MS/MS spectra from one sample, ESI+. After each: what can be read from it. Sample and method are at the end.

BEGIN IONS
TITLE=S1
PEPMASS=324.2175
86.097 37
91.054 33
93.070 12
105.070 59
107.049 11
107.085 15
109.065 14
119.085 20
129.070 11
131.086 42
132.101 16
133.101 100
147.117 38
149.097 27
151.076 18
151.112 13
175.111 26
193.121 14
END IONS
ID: Tentatively JA-L-Ile, CCC=CCC1C(=O)CCC1CC(=O)NC(C(=O)O)C(C)CC or a related isomer (C18H29NO4, [M+H]+). Estimated probability 0.52. RT 3.8 min.
Possible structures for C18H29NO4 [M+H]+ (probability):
  JA-L-Ile, CCC=CCC1C(=O)CCC1CC(=O)NC(C(=O)O)C(C)CC: 0.52
  CCC=CCC1C(=O)CCC1CC(=O)NC(CC(C)C)C(=O)O: 0.18
  none of these: 0.30
Peak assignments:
  86.097 = C5H12N+
  91.054 = C7H7+
  93.070 = C7H9+
  105.070 = C8H9+
  107.049 = C7H7O+
  107.085 = C8H11+
  109.065 = C7H9O+
  119.085 = C9H11+
  129.070 = C10H9+
  131.086 = C10H11+
  132.101 = C6H14NO2+
  133.101 = C10H13+
  147.117 = C11H15+
  149.097 = C10H13O+
  151.076 = C9H11O2+
  151.112 = C10H15O+
  175.111 = C12H15O+

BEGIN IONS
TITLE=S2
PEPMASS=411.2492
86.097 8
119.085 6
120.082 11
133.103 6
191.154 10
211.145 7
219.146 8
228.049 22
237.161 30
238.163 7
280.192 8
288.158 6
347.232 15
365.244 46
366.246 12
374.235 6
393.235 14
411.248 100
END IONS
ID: Ion formula probably C21H35N2O6+. This spectrum alone may not be enough to confirm it. RT 3.9 min.

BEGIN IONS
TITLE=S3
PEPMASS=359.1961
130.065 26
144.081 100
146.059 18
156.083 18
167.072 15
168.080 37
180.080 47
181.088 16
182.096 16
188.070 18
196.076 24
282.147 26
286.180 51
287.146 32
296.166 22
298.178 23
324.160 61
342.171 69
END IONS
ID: Likely formula C20H26N2O4 ([M+H]+, ion C20H27N2O4+). Estimated probability 0.84. RT 4.0 min.
Possible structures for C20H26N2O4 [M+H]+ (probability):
  O=C(O)CCCCCCCC1NC(C(=O)O)Cc2c1[nH]c1ccccc21 (in silico): 0.15
  none of these: 0.85
Peak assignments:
  130.065 = C9H8N+
  144.081 = C10H10N+
  168.080 = C12H10N+
  180.080 = C13H10N+
  181.088 = C13H11N+•
  182.096 = C13H12N+
  188.070 = C11H10NO2+
  196.076 = C13H10NO+
  282.147 = C18H20NO2+ loss of C2H7NO2
  286.180 = C18H24NO2+ loss of C2H3NO2
  296.166 = C19H22NO2+ loss of CH5NO2
  324.160 = C20H22NO3+ loss of H2O + NH3
  342.171 = C20H24NO4+ loss of NH3

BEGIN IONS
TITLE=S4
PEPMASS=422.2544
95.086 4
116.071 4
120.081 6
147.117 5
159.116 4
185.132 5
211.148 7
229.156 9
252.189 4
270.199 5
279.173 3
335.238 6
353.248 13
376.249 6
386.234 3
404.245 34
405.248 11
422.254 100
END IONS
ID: Ion formula probably C23H36NO6+. Estimated probability 0.82. RT 4.1 min.
Peak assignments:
  95.086 = C7H11+
  116.071 = C5H10NO2+
  120.081 = C8H10N+
  147.117 = C11H15+
  159.116 = C12H15+
  185.132 = C14H17+
  211.148 = C16H19+
  270.199 = C19H26O+•
  279.173 = C20H23O+
  376.249 = C22H34NO4+ loss of CH2O2
  386.234 = C23H32NO4+ loss of 2 H2O
  404.245 = C23H34NO5+ loss of H2O

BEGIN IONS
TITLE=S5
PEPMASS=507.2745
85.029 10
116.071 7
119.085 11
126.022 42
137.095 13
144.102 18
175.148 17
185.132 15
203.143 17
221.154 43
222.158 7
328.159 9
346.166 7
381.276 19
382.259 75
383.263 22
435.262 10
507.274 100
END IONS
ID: Ion formula probably C23H43N2O8S+. Estimated probability 0.51. RT 4.1 min.
Peak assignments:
  85.029 = C4H5O2+
  116.071 = C5H10NO2+
  119.085 = C9H11+
  126.022 = C2H8NO3S+
  137.095 = C9H13O+
  144.102 = C7H14NO2+
  175.148 = C13H19+
  185.132 = C14H17+
  203.143 = C14H19O+
  221.154 = C14H21O2+
  346.166 = C16H28NO5S+
  381.276 = C21H37N2O4+
  382.259 = C21H36NO5+
  507.274 = C23H43N2O8S+ (precursor)

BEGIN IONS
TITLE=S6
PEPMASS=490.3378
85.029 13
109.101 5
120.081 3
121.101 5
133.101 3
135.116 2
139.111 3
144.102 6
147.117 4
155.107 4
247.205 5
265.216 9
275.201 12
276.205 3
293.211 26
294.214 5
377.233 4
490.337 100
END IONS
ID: Ion formula probably C25H48NO8+. Estimated probability 0.67. RT 4.2 min.
Peak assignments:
  85.029 = C4H5O2+
  109.101 = C8H13+
  120.081 = C8H10N+
  121.101 = C9H13+
  133.101 = C10H13+
  135.116 = C10H15+
  139.111 = C9H15O+
  144.102 = C7H14NO2+
  147.117 = C11H15+
  155.107 = C9H15O2+
  247.205 = C17H27O+
  265.216 = C17H29O2+
  377.233 = C22H33O5+
  490.337 = C25H48NO8+ (precursor)

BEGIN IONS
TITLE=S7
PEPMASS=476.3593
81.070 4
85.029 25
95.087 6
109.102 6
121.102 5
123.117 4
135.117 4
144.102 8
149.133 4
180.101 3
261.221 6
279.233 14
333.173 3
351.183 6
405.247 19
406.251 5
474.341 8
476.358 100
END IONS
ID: By mass alone: 149.133 C11H17+, 135.117 C10H15+, 123.117 C9H15+, 121.102 C9H13+, 109.102 C8H13+, 85.029 C4H5O2+, 81.070 C6H9+. Formula: undetermined. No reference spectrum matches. RT 4.3 min.

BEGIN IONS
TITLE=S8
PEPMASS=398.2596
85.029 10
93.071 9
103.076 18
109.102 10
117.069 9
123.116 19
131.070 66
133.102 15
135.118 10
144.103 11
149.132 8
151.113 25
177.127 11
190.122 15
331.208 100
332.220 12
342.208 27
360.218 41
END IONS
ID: By mass alone: 149.132 C11H17+, 133.102 C10H13+, 131.070 C6H11O3+, 109.102 C8H13+, 103.076 C5H11O2+, 85.029 C4H5O2+. Formula: undetermined. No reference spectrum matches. RT 4.3 min.

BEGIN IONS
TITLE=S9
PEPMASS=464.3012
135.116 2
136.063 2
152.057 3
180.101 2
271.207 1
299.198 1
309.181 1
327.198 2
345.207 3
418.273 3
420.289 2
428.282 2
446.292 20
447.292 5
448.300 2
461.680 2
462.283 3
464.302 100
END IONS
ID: Ion formula probably C26H42NO6+. Estimated probability 0.52. RT 4.4 min.
Peak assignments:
  180.101 = C10H14NO2+
  345.207 = C21H29O4+
  420.289 = C25H40O5+•
  446.292 = C26H40NO5+ loss of H2O
  464.302 = C26H42NO6+ (precursor)

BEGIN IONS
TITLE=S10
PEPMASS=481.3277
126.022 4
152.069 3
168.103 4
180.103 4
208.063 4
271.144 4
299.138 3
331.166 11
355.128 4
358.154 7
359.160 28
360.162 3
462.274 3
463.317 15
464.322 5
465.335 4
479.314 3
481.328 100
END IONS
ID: Precursor loses H2O to 463.317. By mass alone: 168.103 C9H14NO2+. Formula: undetermined. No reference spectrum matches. RT 4.6 min.

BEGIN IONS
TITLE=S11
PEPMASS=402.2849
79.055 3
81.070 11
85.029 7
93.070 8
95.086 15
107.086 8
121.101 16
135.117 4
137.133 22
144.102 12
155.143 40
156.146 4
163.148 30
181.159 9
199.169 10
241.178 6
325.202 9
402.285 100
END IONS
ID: Likely formula C21H39NO6 ([M+H]+, ion C21H40NO6+). Estimated probability 0.90. RT 4.7 min.
Peak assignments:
  79.055 = C6H7+
  81.070 = C6H9+
  85.029 = C4H5O2+
  93.070 = C7H9+
  95.086 = C7H11+
  107.086 = C8H11+
  121.101 = C9H13+
  135.117 = C10H15+
  137.133 = C10H17+
  144.102 = C7H14NO2+
  155.143 = C10H19O+
  163.148 = C12H19+
  181.159 = C12H21O+
  199.169 = C12H23O2+
  325.202 = C18H29O5+ loss of C3H11NO
  402.285 = C21H40NO6+ (precursor)

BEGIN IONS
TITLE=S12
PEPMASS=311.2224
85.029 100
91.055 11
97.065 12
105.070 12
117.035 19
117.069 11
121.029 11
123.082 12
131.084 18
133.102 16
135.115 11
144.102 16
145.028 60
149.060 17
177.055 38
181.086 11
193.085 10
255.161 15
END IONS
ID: Ion formula probably C18H31O4+. Estimated probability 0.54. RT 4.7 min.
Peak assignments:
  85.029 = C4H5O2+
  91.055 = C7H7+
  97.065 = C6H9O+
  105.070 = C8H9+
  117.069 = C9H9+
  121.029 = C7H5O2+
  133.102 = C10H13+
  149.060 = C9H9O2+
  181.086 = C10H13O3+

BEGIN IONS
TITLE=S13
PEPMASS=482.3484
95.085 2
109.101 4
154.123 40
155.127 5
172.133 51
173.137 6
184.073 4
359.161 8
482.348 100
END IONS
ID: Tentative formulas, best first: C27H48NO6+ 0.86. If right, neutral C27H47NO6, [M+H]+. If C27H48NO6+: peaks explained: 172.133 C9H18NO2+, 154.123 C9H16NO+, 109.101 C8H13+, 95.085 C7H11+. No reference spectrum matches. RT 4.8 min.

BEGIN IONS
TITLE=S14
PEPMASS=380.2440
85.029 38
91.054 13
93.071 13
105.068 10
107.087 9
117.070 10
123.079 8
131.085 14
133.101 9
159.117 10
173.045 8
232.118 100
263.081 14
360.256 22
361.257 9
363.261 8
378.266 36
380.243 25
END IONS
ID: Ion formula probably C21H34NO5+. Estimated probability 0.80. RT 4.8 min.
Peak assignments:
  85.029 = C4H5O2+
  91.054 = C7H7+
  93.071 = C7H9+
  117.070 = C9H9+
  131.085 = C10H11+
  133.101 = C10H13+
  159.117 = C12H15+
  232.118 = C10H18NO5+
  380.243 = C21H34NO5+ (precursor)

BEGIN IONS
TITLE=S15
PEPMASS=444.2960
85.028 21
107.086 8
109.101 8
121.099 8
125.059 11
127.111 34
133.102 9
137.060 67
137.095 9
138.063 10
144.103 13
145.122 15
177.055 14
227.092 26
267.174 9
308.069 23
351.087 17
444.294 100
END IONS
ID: Ion formula probably C23H42NO7+. This ion alone may not settle the call. Estimated probability 0.86. RT 4.8 min.
Peak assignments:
  85.028 = C4H5O2+
  107.086 = C8H11+
  109.101 = C8H13+
  125.059 = C7H9O2+
  127.111 = C8H15O+
  133.102 = C10H13+
  137.060 = C8H9O2+
  144.103 = C7H14NO2+
  145.122 = C8H17O2+
  177.055 = C10H9O3+
  227.092 = C11H15O5+
  444.294 = C23H42NO7+ (precursor)

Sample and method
Species: Mus musculus
Instrument: maXis
Preparation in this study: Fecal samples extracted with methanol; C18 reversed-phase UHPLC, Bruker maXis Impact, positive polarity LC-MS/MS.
Material: feces
Method: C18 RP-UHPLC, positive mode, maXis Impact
Extract: methanol
Project: SEED Mouse Fecal
Repository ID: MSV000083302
